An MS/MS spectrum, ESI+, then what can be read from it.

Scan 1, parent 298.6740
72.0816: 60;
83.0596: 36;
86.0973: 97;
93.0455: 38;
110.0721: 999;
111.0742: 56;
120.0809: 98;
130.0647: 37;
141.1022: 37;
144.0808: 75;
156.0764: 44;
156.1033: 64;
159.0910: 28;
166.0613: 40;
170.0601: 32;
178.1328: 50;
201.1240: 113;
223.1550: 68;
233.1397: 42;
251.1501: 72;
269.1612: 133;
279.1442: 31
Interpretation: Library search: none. No confident formula. Retention 3.3 min.

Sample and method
Organism: Mus musculus
Acquired on: impact
Method: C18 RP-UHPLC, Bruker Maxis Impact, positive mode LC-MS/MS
